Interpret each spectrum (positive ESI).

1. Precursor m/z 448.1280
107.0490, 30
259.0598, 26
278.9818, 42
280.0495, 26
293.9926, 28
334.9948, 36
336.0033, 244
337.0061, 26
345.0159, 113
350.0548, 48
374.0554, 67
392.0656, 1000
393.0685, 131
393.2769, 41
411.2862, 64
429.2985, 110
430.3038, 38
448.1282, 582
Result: Reads as metal adduct ion. Eluted at 274 s.

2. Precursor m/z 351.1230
81.0697, 81 = C6H9+
95.0854, 73 = C7H11+
107.0853, 72 = C8H11+
109.1011, 70 = C8H13+
121.1010, 63
129.9692, 109
130.9771, 228 = C2H4NaO3S+
139.0385, 59 = C7H7O3+
243.1350, 1000 = C14H20NaO2+ (loss of C2H4O3S)
244.1419, 287
245.1171, 62
245.1493, 56
259.2048, 62
261.1461, 71 = C14H22NaO3+ (loss of C2H2O2S)
284.1620, 121 = C15H24O5+•
291.1227, 60
333.2062, 85
351.1229, 300 = C16H24NaO5S+ (precursor)
Result: Tentative composition C16H24NaO5S+. Eluted at 282 s.

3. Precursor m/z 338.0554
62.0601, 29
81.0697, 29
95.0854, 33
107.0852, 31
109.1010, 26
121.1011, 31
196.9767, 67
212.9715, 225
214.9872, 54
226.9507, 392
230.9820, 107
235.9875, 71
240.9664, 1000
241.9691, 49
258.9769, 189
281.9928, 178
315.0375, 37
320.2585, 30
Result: Reads as inorganic or metal-containing ion. Eluted at 295 s.

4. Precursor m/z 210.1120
69.0699, 28
93.0698, 25
95.0854, 70 = C7H11+ (loss of C4H5NO3)
112.0391, 190 = C5H6NO2+ (loss of C6H10O)
121.1010, 53
123.0803, 54 = C8H11O+ (loss of C3H5NO2)
133.1010, 25
139.1116, 28
141.0545, 26
149.0960, 44 = C10H13O+ (loss of CH3NO2)
150.0546, 44 = C8H8NO2+ (loss of C3H8O)
154.0496, 1000 = C7H8NO3+ (loss of C4H8)
155.0532, 38
163.1115, 57
167.1064, 27
168.0650, 116 = C8H10NO3+ (loss of C3H6)
191.1061, 27
210.1117, 62 = C11H16NO3+ (precursor)
Result: C11H16NO3+; most likely C11H15NO3 as [M+H]+. No structure assigned. Eluted at 281 s.

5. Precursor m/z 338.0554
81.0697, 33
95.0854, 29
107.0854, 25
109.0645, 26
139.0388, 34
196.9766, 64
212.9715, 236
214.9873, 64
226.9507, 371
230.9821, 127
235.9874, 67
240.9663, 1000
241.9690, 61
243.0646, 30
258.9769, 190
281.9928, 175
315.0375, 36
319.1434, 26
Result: Reads as inorganic or metal-containing ion. Eluted at 284 s.

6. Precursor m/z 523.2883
81.0698, 169 = C6H9+
83.0853, 124 = C6H11+
93.0698, 94 = C7H9+
95.0854, 143 = C7H11+
107.0490, 259 = C7H7O+
107.0854, 114 = C8H11+
109.1010, 135 = C8H13+
121.1012, 94
123.1166, 193 = C9H15+
135.0802, 189 = C9H11O+
273.1093, 1000
361.2337, 166
427.2466, 776 = C26H35O5+ (loss of C2H8O4)
428.2510, 110
445.2573, 403 = C26H37O6+ (loss of C2H6O3)
487.2673, 106 = C28H39O7+ (loss of 2 H2O)
505.2792, 118 = C28H41O8+ (loss of H2O)
523.2889, 834 = C28H43O9+ (precursor)
Result: Ion formula C28H43O9+; adduct and structure open. This scan alone may not settle the call. Eluted at 282 s.

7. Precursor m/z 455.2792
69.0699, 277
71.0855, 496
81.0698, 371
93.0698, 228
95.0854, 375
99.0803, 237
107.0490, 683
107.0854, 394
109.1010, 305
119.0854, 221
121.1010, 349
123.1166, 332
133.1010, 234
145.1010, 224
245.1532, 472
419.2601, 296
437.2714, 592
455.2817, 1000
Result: By mass alone: 145.1010 C11H13+, 133.1010 C10H13+, 123.1166 C9H15+, 119.0854 C9H11+, 109.1010 C8H13+, 107.0854 C8H11+, 107.0490 C7H7O+, 99.0803 C6H11O+, 95.0854 C7H11+, 93.0698 C7H9+, 81.0698 C6H9+, 71.0855 C5H11+, 69.0699 C5H9+. No confident formula. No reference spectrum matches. Eluted at 301 s.

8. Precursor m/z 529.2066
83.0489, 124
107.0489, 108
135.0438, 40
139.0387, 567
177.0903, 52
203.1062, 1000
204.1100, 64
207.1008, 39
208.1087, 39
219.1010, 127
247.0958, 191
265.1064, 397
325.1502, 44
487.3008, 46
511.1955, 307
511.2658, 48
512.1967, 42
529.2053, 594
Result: Precursor loses H2O to 511.1955. Tentative formulas, best first: C28H33O10+, score 0.83; C29H29N4O6+, score 0.12. If C28H33O10+: fragment formulas: 511.1955 C28H31O9+, 265.1064 C14H17O5+, 247.0958 C14H15O4+, 219.1010 C13H15O3+, 203.1062 C13H15O2+, 177.0903 C11H13O2+, 139.0387 C7H7O3+, 135.0438 C8H7O2+, 107.0489 C7H7O+, 83.0489 C5H7O+. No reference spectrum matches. Eluted at 297 s.

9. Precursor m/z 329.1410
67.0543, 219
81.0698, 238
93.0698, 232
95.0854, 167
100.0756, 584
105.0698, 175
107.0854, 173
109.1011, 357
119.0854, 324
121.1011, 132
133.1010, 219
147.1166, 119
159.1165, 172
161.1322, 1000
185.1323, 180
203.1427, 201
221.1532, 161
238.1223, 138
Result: By mass alone: 161.1322 C12H17+, 159.1165 C12H15+, 147.1166 C11H15+, 133.1010 C10H13+, 119.0854 C9H11+, 109.1011 C8H13+, 107.0854 C8H11+, 105.0698 C8H9+, 100.0756 C5H10NO+, 95.0854 C7H11+, 93.0698 C7H9+, 81.0698 C6H9+, 67.0543 C5H7+. Tentative formulas, best first: C19H22ClN2O+, score 0.47. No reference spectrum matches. Eluted at 290 s.

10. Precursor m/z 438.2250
69.0699, 57 = C5H9+
81.0698, 91 = C6H9+
83.0854, 48 = C6H11+
95.0854, 86 = C7H11+
107.0490, 48 = C7H7O+
107.0853, 59 = C8H11+
109.0646, 65 = C7H9O+
109.1010, 60 = C8H13+
119.0854, 51 = C9H11+
121.1010, 62
123.1166, 91 = C9H15+
159.1164, 54 = C12H15+
203.1062, 82 = C13H15O2+
210.0371, 84 = C7H9NNaO5+
279.1370, 50 = C19H19O2+ (loss of C5H14NNaO3)
394.1981, 187 = C22H29NNaO4+ (loss of C2H4O)
421.2341, 51
438.2235, 1000 = C24H33NNaO5+ (precursor)
Result: C24H33NNaO5+; most likely C24H33NO5 as [M+Na]+. No structure assigned. This scan alone may not settle the call. Eluted at 294 s.

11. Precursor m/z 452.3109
69.0698, 25
70.0651, 234 = C4H8N+
100.1119, 1000 = C6H14N+
101.1152, 33
184.1329, 413 = C10H18NO2+
185.1362, 23
212.1277, 545 = C11H18NO3+
213.1309, 37
297.2163, 24
325.2112, 36
452.3117, 134 = C24H42N3O5+ (precursor)
Result: C24H42N3O5+; most likely C24H41N3O5 as [M+H]+. No structure assigned. Class: Peptidomimetics. Eluted at 275 s.

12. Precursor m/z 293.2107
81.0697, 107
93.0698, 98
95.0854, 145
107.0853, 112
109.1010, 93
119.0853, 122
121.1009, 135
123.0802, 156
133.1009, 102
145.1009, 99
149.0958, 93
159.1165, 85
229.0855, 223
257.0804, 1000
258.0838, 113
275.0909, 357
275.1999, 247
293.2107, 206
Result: Ion formula C18H29O3+; adduct and structure open. Much of the strong signal is not assigned to this ion. Eluted at 273 s.

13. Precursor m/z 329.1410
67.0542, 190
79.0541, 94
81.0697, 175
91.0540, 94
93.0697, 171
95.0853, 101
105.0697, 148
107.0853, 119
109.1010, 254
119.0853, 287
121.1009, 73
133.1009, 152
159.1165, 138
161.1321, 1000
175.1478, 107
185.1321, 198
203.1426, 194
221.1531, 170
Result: Tentative formulas, best first: C16H25O5S+, score 0.72; C19H22ClN2O+, score 0.28. If C16H25O5S+: fragments: 221.1531 C14H21O2+, 203.1426 C14H19O+, 185.1321 C14H17+, 175.1478 C13H19+, 161.1321 C12H17+, 159.1165 C12H15+, 133.1009 C10H13+, 119.0853 C9H11+, 109.1010 C8H13+, 107.0853 C8H11+, 105.0697 C8H9+, 95.0853 C7H11+, 93.0697 C7H9+, 91.0540 C7H7+, 81.0697 C6H9+, 79.0541 C6H7+, 67.0542 C5H7+. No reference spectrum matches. Eluted at 266 s.

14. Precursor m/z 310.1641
83.0490, 32
135.0438, 32
139.0387, 272 = C7H7O3+ (loss of C9H17NO2)
177.0906, 35
203.1062, 1000 = C13H15O2+ (loss of C3H9NO3)
204.1096, 70
219.1011, 22
247.0959, 135 = C14H15O4+ (loss of C2H9NO)
265.1065, 339 = C14H17O5+ (loss of C2H7N)
266.1100, 27
Result: C16H24NO5+; most likely C16H20O5 as [M+NH4]+. No structure assigned. Eluted at 255 s.

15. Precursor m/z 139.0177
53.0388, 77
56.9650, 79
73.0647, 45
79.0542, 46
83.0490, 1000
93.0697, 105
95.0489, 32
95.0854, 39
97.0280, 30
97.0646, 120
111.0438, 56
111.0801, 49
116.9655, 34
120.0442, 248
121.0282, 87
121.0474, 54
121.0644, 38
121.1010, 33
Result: Reads as calcium adduct ion (CaC4H7N2O+). This scan alone may not settle the call. Eluted at 271 s.

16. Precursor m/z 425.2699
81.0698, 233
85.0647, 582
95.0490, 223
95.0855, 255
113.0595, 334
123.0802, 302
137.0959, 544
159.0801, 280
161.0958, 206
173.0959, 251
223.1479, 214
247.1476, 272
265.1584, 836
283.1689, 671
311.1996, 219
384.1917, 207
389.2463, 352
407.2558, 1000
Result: By mass alone: 137.0959 C9H13O+, 123.0802 C8H11O+, 113.0595 C6H9O2+, 95.0855 C7H11+, 95.0490 C6H7O+, 85.0647 C5H9O+, 81.0698 C6H9+. No confident formula. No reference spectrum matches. Eluted at 277 s.

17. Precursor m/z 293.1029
145.1009, 47 = C11H13+ (loss of C4H4O6)
201.0906, 84 = C13H13O2+ (loss of C2H4O4)
203.1063, 46 = C13H15O2+ (loss of C2H2O4)
205.0856, 41 = C12H13O3+ (loss of C3H4O3)
211.0749, 36
213.0907, 54 = C14H13O2+ (loss of CH4O4)
229.0856, 217 = C14H13O3+ (loss of CH2O2 + H2O)
231.1012, 104 = C14H15O3+ (loss of CH2O3)
233.1166, 65
239.0698, 64 = C15H11O3+ (loss of 3 H2O)
247.0963, 45 = C14H15O4+ (loss of CH2O2)
251.1273, 117
257.0803, 1000 = C15H13O4+ (loss of 2 H2O)
258.0837, 94
274.0786, 54
275.0909, 389 = C15H15O5+ (loss of H2O)
275.1995, 65
293.1016, 92 = C15H17O6+ (precursor)
Result: Likely Altenuene, COc1cc(O)c2c(c1)C1=CC(O)C(O)CC1(C)OC2=O (C15H16O6, [M+H]+). Eluted at 260 s.
Chance of each structure for C15H16O6 [M+H]+: Altenuene, COc1cc(O)c2c(c1)C1=CC(O)C(O)CC1(C)OC2=O (0.90) | other (0.10)

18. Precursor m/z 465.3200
67.0542, 153 = C5H7+
85.0646, 714 = C5H9O+
95.0853, 143 = C7H11+
113.0594, 629 = C6H9O2+
143.1064, 150 = C8H15O2+
251.1789, 744 = C19H23+
269.1894, 903
281.2257, 403
287.2001, 173 = C19H27O2+ (loss of C8H18O4)
299.2361, 242 = C21H31O+ (loss of C6H14O5)
375.2677, 127 = C27H35O+ (loss of H10O5)
389.2679, 125 = C24H37O4+ (loss of C3H8O2)
393.2778, 386 = C27H37O2+ (loss of H8O4)
411.2881, 363 = C27H39O3+ (loss of 3 H2O)
429.2987, 295 = C27H41O4+ (loss of 2 H2O)
447.3094, 763 = C27H43O5+ (loss of H2O)
448.3127, 118
465.3198, 1000 = C27H45O6+ (precursor)
Result: C27H45O6+; most likely C27H44O6 as [M+H]+. No structure assigned. Eluted at 283 s.

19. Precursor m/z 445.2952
85.0647, 403 = C5H9O+
95.0854, 195 = C7H11+
107.0489, 645 = C7H7O+
107.0853, 293 = C8H11+
113.0595, 334 = C6H9O2+
121.0646, 240 = C8H9O+
267.1739, 319 = C19H23O+ (loss of C8H18O4)
283.1688, 267 = C19H23O2+ (loss of C8H18O3)
284.1721, 540
285.1837, 340 = C19H25O2+ (loss of C8H16O3)
326.0469, 212
390.0703, 213
409.2726, 550 = C27H37O3+ (loss of 2 H2O)
426.2700, 431
427.0584, 567
427.2825, 1000 = C27H39O4+ (loss of H2O)
428.2854, 203
445.2939, 767 = C27H41O5+ (precursor)
Result: C27H41O5+; most likely C27H40O5 as [M+H]+. No structure assigned. Eluted at 296 s.

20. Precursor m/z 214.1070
56.9650, 58
57.0701, 111 = C4H9+ (loss of C6H7NO4)
81.0698, 34
85.0647, 73 = C5H9O+ (loss of C5H7NO3)
86.0962, 60 = C5H12N+ (loss of C5H4O4)
105.0333, 45 = C7H5O+ (loss of C3H11NO3)
137.0959, 31
148.0459, 83
149.0357, 39
157.0512, 65
157.0645, 83
161.0352, 67
170.0408, 179
172.0965, 1000 = C8H14NO3+ (loss of C2H2O)
173.0993, 53
179.0461, 156
196.0960, 45 = C10H14NO3+ (loss of H2O)
214.1070, 203 = C10H16NO4+ (precursor)
Result: C10H16NO4+; most likely C10H15NO4 as [M+H]+. No structure assigned. Eluted at 249 s.

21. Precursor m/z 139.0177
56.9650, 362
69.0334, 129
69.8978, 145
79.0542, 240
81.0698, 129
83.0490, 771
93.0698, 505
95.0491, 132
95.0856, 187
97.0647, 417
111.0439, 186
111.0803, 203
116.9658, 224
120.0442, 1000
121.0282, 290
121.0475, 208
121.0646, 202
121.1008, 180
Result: Reads as calcium adduct ion (CaC4H7N2O+). This scan alone may not settle the call. Eluted at 284 s.

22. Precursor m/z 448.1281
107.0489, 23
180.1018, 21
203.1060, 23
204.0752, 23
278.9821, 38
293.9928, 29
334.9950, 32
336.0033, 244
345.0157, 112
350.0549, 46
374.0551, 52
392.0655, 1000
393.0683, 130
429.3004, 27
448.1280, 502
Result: Reads as metal adduct ion. Eluted at 250 s.

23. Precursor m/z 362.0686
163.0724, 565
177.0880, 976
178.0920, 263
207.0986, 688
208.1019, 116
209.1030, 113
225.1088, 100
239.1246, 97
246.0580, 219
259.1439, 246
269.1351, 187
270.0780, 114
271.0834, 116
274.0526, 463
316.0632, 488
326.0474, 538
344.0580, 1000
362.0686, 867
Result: Reads as iron adduct ion (FeC16H20NO5+). Eluted at 265 s.

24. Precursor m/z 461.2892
85.0646, 430 = C5H9O+
95.0490, 116 = C6H7O+
113.0595, 370 = C6H9O2+
123.0802, 125 = C8H11O+
265.1583, 1000
266.1619, 127
283.1688, 862 = C19H23O2+ (loss of C8H18O4)
301.1790, 150 = C19H25O3+ (loss of C8H16O3)
311.1998, 173 = C21H27O2+ (loss of C6H14O4)
313.2156, 120 = C21H29O2+ (loss of C6H12O4)
385.2362, 251 = C24H33O4+ (loss of C3H8O2)
389.2464, 143 = C27H33O2+ (loss of H8O4)
407.2570, 522 = C27H35O3+ (loss of 3 H2O)
425.2675, 962 = C27H37O4+ (loss of 2 H2O)
426.2711, 169
443.2779, 966 = C27H39O5+ (loss of H2O)
444.2816, 182
461.2897, 674 = C27H41O6+ (precursor)
Result: C27H41O6+; most likely C27H40O6 as [M+H]+. No structure assigned. Eluted at 279 s.

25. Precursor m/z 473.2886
81.0698, 162 = C6H9+
95.0854, 178 = C7H11+
107.0490, 327 = C7H7O+
107.0854, 1000 = C8H11+
159.1165, 155 = C12H15+
177.1635, 440 = C13H21+
189.0907, 180 = C12H13O2+
314.0475, 223
323.1635, 195
358.0374, 163
376.0473, 227
409.0846, 217
419.2165, 276
427.0946, 188
437.2276, 821
438.2308, 157
455.2395, 157
455.2917, 412
Result: Tentative composition C28H41O6+. Eluted at 287 s.

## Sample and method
Source: Alternaria
MS platform: Q Exactive
Material: fungal culture extract
Time: 3 weeks
Extract: ethyl acetate
Method: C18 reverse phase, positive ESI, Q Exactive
Study: Chemical and Genetic Fungal Diversity
